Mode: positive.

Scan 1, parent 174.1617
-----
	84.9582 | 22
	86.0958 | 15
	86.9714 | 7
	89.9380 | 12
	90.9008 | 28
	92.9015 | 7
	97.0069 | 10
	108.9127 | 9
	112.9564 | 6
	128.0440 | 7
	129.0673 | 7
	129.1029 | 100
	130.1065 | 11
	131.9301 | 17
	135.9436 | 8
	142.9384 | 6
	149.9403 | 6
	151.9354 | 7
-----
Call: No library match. No confident formula. Mass differences fit C2H7N to 129.1029. tR 0.9 min.

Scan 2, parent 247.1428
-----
	90.0549 | 26 (C3H8NO2+)
	99.0446 | 13 (C5H7O2+)
	112.0869 | 42 (C5H10N3+)
	113.0695 | 19 (C5H9N2O+)
	114.0565 | 81 (C5H8NO2+)
	130.0966 | 39 (C5H12N3O+)
	138.0668 | 25 (C6H8N3O+)
	141.0684 | 15
	142.0509 | 25 (C6H8NO3+)
	142.0868 | 100 (C7H12NO2+)
	160.0615 | 12 (C6H10NO4+ loss of C3H9N3)
	175.1237 | 21
	184.0750 | 22
	184.1098 | 14 (C8H14N3O2+ loss of CH5NO2)
	188.0917 | 71 (C8H14NO4+ loss of CH5N3)
	189.1001 | 20 (C6H13N4O3+ loss of C3H6O)
	201.1025 | 23
	247.1404 | 63 (C9H19N4O4+ (precursor))
-----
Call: Ion C9H19N4O4+, likely [M+H]+ of C9H18N4O4; structure open. Class: Carboxylic acids and derivatives. tR 1.6 min.
Structure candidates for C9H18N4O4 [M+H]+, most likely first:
- CCOC(=O)NC(CCCN=C(N)N)C(=O)O: 11%
- CC(O)C(=O)NC(CCCNC(=N)N)C(=O)O (in silico): 4%
- 3-hydroxypropionyl arginine, N=C(NCCCC(N)C(=O)O)NC(=O)CCO: 4%
- something else: 81%

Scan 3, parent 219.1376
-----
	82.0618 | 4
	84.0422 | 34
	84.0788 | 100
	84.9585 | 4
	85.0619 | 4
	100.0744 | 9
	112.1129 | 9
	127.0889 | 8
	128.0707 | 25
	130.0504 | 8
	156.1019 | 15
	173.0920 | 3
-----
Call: Ion C9H19N2O4+, likely [M+H]+ of C9H18N2O4; structure open. tR 1.9 min.

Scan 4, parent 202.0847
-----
	91.0533 | 7 (C7H7+)
	95.0832 | 4
	115.0551 | 10 (C9H7+ loss of C3H5NO2)
	117.0586 | 19
	118.0656 | 71 (C8H8N+ loss of C4H4O2)
	128.9534 | 6
	130.0652 | 19 (C9H8N+ loss of C3H4O2)
	132.0805 | 15 (C9H10N+ loss of C3H2O2)
	137.9617 | 6
	142.0677 | 10
	143.0753 | 40
	144.0819 | 33 (C10H10N+ loss of C2H2O2)
	146.0604 | 100 (C9H8NO+ loss of C3H4O)
	159.0942 | 17
	161.9867 | 4
	170.0624 | 19 (C11H8NO+ loss of CH4O)
	187.1024 | 5
	188.0676 | 7
-----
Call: Best ion formula, uncertain: C12H12NO2+. This spectrum alone may not be enough to confirm it. tR 2.4 min.
Structure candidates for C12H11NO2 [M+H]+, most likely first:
- 3-(1H-indol-3-yl)-2-methylprop-2-enoic acid, CC(=Cc1c[nH]c2ccccc12)C(=O)O: 10%
- something else: 90%

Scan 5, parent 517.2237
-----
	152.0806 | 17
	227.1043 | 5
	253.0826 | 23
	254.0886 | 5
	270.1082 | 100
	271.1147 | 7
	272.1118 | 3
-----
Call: Best ion formula, uncertain: C18H34N6NaO10+. Class: Carboxylic acids and derivatives. tR 2.4 min.

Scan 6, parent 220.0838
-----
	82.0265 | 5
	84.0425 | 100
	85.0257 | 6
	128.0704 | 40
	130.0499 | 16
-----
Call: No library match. No confident formula. tR 2.4 min.

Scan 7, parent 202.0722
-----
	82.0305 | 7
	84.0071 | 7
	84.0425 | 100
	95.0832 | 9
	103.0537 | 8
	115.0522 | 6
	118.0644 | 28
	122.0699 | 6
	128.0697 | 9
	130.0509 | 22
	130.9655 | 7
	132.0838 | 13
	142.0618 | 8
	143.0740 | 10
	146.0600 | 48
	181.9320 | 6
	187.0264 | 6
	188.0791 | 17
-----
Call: Best ion formula, uncertain: C8H12NO5+. Another ion of the same compound would help confirm this. tR 2.4 min.

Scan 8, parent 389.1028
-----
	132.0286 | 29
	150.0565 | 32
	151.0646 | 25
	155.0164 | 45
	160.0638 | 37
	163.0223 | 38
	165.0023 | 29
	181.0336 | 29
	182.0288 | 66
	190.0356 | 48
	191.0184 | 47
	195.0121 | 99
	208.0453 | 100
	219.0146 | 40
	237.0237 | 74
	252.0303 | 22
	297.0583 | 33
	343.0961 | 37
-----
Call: Likely calcium adduct ion: CaC11H27NO9S+. tR 2.4 min.

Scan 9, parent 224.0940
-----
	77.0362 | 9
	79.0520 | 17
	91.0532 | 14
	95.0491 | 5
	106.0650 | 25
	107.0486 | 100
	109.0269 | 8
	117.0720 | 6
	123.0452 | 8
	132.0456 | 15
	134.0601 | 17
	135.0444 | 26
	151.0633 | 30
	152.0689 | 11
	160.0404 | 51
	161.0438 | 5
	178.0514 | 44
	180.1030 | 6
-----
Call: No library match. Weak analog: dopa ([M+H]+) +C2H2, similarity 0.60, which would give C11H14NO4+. Ranked ion formulas (unconfirmed): C11H14NO4+ (76% of fragment height). Mass differences fit C2H6O to 178.0514. tR 2.7 min.

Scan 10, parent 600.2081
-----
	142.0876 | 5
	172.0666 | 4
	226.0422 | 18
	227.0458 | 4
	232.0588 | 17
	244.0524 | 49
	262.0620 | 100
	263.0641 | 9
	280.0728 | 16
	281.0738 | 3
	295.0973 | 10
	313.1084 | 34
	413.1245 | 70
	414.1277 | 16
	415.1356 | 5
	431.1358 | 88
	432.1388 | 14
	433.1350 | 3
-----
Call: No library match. Ranked ion formulas (unconfirmed): C23H39NO15P+ (100% of fragment height). tR 2.8 min.

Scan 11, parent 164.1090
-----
	89.0368 | 15
	91.0531 | 58 (C7H7+ loss of C3H7NO)
	92.0546 | 16
	103.0552 | 19 (C8H7+ loss of C2H7NO)
	107.0493 | 38 (C7H7O+ loss of C3H7N)
	116.0514 | 18 (C8H6N+ loss of C2H8O)
	118.0643 | 24 (C8H8N+ loss of C2H6O)
	119.0516 | 9
	119.0853 | 7 (C9H11+ loss of CH3NO)
	120.0487 | 9
	120.0883 | 13
	135.0446 | 11
	135.0680 | 100
	136.0768 | 8 (C8H10NO+ loss of C2H4)
	144.0443 | 14
	146.0656 | 7
	162.0558 | 12
	164.1061 | 14 (C10H14NO+ (precursor))
-----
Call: Composition C10H14NO+; not identified further. tR 2.9 min.
Structure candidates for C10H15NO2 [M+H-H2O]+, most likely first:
- Etilefrine, CCNCC(O)c1cccc(O)c1: 21%
- something else: 79%

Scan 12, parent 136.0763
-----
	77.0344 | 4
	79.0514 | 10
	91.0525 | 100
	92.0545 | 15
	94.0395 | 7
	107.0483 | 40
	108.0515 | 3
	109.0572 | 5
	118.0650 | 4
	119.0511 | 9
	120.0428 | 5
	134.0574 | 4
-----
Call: Composition C8H10NO+; not identified further. A better scan would help confirm this. Much of the strong signal is not assigned to this ion. tR 2.9 min.

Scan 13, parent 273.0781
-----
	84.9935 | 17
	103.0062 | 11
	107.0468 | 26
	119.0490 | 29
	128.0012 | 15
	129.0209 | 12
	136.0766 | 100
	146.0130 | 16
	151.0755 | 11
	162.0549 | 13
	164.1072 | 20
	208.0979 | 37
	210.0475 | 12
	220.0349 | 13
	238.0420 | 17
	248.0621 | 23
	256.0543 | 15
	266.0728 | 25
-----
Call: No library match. Ranked ion formulas (unconfirmed): C14H14N2O2P+ (72% of fragment height). If right, neutral C14H13N2O2P, [M+H]+. Mass differences fit H2O + NH3 to 238.0420. tR 2.9 min.

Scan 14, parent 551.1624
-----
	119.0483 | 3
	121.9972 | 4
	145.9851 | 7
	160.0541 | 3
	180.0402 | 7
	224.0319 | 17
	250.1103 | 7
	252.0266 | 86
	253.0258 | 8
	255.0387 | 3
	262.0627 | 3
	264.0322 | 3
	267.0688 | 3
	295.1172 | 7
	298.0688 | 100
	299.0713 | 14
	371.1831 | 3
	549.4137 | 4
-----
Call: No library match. Ranked ion formulas (unconfirmed): C23H27N4O12+ (94% of fragment height). tR 2.9 min.

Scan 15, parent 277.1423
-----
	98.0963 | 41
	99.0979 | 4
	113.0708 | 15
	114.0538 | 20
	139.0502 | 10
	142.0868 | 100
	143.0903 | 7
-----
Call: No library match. No confident formula. Fragments with one fitting formula: 98.0963 C6H12N+. tR 3.0 min.

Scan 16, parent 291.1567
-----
	84.0437 | 4 (C4H6NO+)
	84.0788 | 54
	85.0816 | 5
	98.0590 | 9 (C5H8NO+)
	100.0760 | 23 (C5H10NO+)
	110.0639 | 3
	112.1116 | 10 (C7H14N+)
	113.1189 | 4
	127.0336 | 3
	127.0863 | 28 (C6H11N2O+)
	128.0701 | 50 (C6H10NO2+)
	153.0684 | 22
	155.1158 | 5
	156.1038 | 100 (C8H14NO2+)
	157.1055 | 10
	232.0495 | 3
-----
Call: Composition C12H23N2O6+; not identified further. Class: Carboxylic acids and derivatives. A better scan would help confirm this. tR 3.2 min.

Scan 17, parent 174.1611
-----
	84.0456 | 6 (C4H6NO+ loss of C4H14N2)
	84.0766 | 7
	86.0580 | 6
	86.0938 | 24
	88.0147 | 7
	90.9007 | 29
	90.9452 | 7
	98.9987 | 7
	101.0710 | 7 (C4H9N2O+ loss of C4H11N)
	103.1195 | 11
	122.0277 | 7
	125.9631 | 9
	126.9984 | 9
	129.1025 | 100 (C6H13N2O+ loss of C2H7N)
	131.9286 | 11
	138.9493 | 5
	149.9421 | 7
	170.0187 | 7
-----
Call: Ion C8H20N3O+, likely [M+H]+ of C8H19N3O; structure open. tR 3.4 min.
Structure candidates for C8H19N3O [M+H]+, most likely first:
- 3-amino-N-(5-aminopentyl)propanamide, NCCCCCNC(=O)CCN: 13%
- 1-[3-(dimethylamino)propyl]-3-ethylurea, CCNC(=O)NCCCN(C)C: 9%
- something else: 78%

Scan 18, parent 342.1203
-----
	95.9474 | 8
	117.0674 | 9
	122.0594 | 9 (C7H8NO+)
	135.0453 | 11 (C8H7O2+)
	147.0520 | 10
	152.0711 | 42 (C8H10NO2+)
	168.0889 | 9 (C5H14NO5+)
	176.0668 | 9
	178.0505 | 100 (C9H8NO3+)
	179.0521 | 12
	179.1054 | 10 (C11H15O2+)
	180.1050 | 28
	203.0673 | 9
	224.0968 | 41
	226.1039 | 9
	242.9500 | 9
	250.0715 | 13 (C12H12NO5+ loss of C3H8O3)
	252.1278 | 16
-----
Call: Ion C15H20NO8+, likely [M+H]+ of C15H19NO8; structure open. A better scan would help confirm this. tR 3.5 min.

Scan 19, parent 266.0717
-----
	75.0106 | 7
	86.0212 | 6
	87.0232 | 12
	92.0174 | 11 (C2H6NOS+)
	101.9998 | 100 (C3H4NOS+)
	102.0370 | 17 (C4H8NS+)
	103.0005 | 6
	104.0504 | 6 (C7H6N+)
	117.9945 | 14
	144.9939 | 7
	145.0300 | 6 (C9H5O2+)
	146.0293 | 75 (C5H8NO2S+)
	148.0040 | 6
	148.0238 | 6
	148.0476 | 26
	178.0011 | 6
	192.0351 | 10 (C6H10NO4S+ loss of C3H6O2)
	220.0668 | 11 (C8H14NO4S+ loss of CH2O2)
-----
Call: Ion C9H16NO6S+, likely [M+H]+ of C9H15NO6S; structure open. Class: Carboxylic acids and derivatives. tR 3.6 min.
Structure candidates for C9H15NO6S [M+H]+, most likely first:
- CCOC(=O)NC(CSC(=O)OCC)C(=O)O: 16%
- CCOC(=O)SCC(NC(=O)C(C)O)C(=O)O (in silico): 5%
- something else: 79%

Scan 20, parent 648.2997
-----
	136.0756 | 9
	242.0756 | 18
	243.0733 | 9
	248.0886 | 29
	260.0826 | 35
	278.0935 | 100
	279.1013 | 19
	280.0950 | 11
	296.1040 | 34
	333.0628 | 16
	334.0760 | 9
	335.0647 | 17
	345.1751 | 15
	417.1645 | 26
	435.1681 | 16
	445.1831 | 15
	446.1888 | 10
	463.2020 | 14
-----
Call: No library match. Ranked ion formulas (unconfirmed): C26H51NO15P+ (100% of fragment height). tR 3.6 min.

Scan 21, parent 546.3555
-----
	80.9461 | 8
	110.0702 | 30 (C5H8N3+)
	145.1001 | 6 (C11H13+)
	156.0779 | 100 (C6H10N3O2+)
	157.0844 | 6
	175.0361 | 6 (C5H7N2O5+)
	183.1206 | 6
	185.1323 | 6 (C14H17+)
	199.1539 | 9
	337.2560 | 26
	446.3597 | 8 (C28H48NO3+ loss of C2N2O3)
	470.8005 | 6
	492.3203 | 34 (C30H42N3O3+ loss of 3 H2O)
	509.7059 | 6
	510.3268 | 22
	511.3396 | 16
	528.3469 | 30 (C30H46N3O5+ loss of H2O)
	546.3497 | 35 (C30H48N3O6+ (precursor))
-----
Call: [M+H]+ of C30H47N3O6; a weak lead is His-CA, CC(CCC(=O)NC(Cc1cnc[nH]1)C(=O)O)C1CCC2C3C(O)CC4CC(O)CCC4(C)C3CC(O)C12C or something close to it. Class: Steroids and steroid derivatives. tR 3.7 min.
Structure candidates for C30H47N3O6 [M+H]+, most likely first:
- CC(CCC(=O)c1ncc(CC(N)C(=O)O)[nH]1)C1CCC2C3C(O)CC4CC(O)CCC4(C)C3CC(O)C12C: 7%
- His-CA, CC(CCC(=O)NC(Cc1cnc[nH]1)C(=O)O)C1CCC2C3C(O)CC4CC(O)CCC4(C)C3CC(O)C12C: 6%
- something else: 87%

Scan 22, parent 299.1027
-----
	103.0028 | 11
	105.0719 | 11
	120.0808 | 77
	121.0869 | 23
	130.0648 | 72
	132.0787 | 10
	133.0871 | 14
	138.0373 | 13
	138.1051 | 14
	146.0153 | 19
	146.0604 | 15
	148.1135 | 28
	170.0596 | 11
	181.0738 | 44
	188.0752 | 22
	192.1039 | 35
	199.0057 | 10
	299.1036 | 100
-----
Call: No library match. Ranked ion formulas (unconfirmed): C16H15N2O4+ (91% of fragment height). If right, neutral C16H14N2O4, [M+H]+. Under C16H15N2O4+: peaks explained: 170.0596 C11H8NO+, 146.0604 C9H8NO+, 130.0648 C9H8N+, 120.0808 C8H10N+, 105.0719 C8H9+, 103.0028 C3H3O4+. Mass differences fit C5H7NO3 to 170.0596. tR 3.8 min.

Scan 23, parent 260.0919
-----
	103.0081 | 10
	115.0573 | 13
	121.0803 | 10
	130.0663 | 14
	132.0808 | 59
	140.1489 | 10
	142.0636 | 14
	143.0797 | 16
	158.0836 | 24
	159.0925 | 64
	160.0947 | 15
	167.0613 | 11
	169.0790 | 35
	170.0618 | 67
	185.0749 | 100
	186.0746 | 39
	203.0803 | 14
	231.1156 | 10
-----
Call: Best ion formula, uncertain: C12H15NNaO4+. Another ion of the same compound would help confirm this. Much of the strong signal is not assigned to this ion. tR 3.8 min.

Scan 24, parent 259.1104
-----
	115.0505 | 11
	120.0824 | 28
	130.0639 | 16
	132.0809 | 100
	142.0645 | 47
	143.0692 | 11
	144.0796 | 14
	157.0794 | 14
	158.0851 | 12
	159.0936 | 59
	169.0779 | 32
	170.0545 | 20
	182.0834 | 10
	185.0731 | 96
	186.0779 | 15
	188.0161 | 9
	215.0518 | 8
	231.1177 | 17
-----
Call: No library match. Ranked ion formulas (unconfirmed): C14H15N2O3+ (81% of fragment height); C11H19N2O3S+ (85% of fragment height). Mass differences fit CO to 231.1177. tR 3.8 min.

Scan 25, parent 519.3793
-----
	84.0799 | 48 (C5H10N+)
	129.1019 | 52 (C6H13N2O+)
	130.0854 | 63 (C6H12NO2+)
	147.1154 | 56
	148.1166 | 19
	209.1316 | 23
	223.1505 | 22 (C17H19+)
	225.1635 | 20 (C17H21+)
	243.1787 | 18
	293.2258 | 15 (C17H29N2O2+)
	319.2461 | 30 (C17H35O5+)
	337.2528 | 59 (C19H33N2O3+)
	338.2567 | 22
	483.3600 | 100 (C30H47N2O3+ loss of 2 H2O)
	484.3626 | 28
	501.3678 | 88 (C30H49N2O4+ loss of H2O)
	502.3711 | 35
	519.3828 | 86 (C30H51N2O5+ (precursor))
-----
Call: [M+H-H2O]+ of C30H52N2O6; a weak lead is Lys-CA, CC(CCC(=O)NC(CCCCN)C(=O)O)C1CCC2C3C(O)CC4CC(O)CCC4(C)C3CC(O)C12C or something close to it. Class: Steroids and steroid derivatives. tR 3.9 min.
Structure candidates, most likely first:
- Lys-CA, CC(CCC(=O)NC(CCCCN)C(=O)O)C1CCC2C3C(O)CC4CC(O)CCC4(C)C3CC(O)C12C as [M+H-H2O]+: 20%
- CC(CCC(=O)NC(CCCCN)C(=O)O)C12CCC3C4C(O)CC5CC(O)CCC5(C)C4CCC31C2 as [M+H]+: 5%
- Lys-bMCA, CC(CCC(=O)NC(CCCCN)C(=O)O)C1CCC2C3C(O)C(O)C4CC(O)CCC4(C)C3CCC12C as [M+H-H2O]+ (in silico): 4%
- something else: 71%

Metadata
Acquired on: maXis
Run type: standard
Method: maXis Q-ToF LC-MS/MS
Material: synthetic conjugated bile acid mixture (bile acids CA, CDCA, DCA, HDCA, UDCA, muricholic acids with amino acids)
Data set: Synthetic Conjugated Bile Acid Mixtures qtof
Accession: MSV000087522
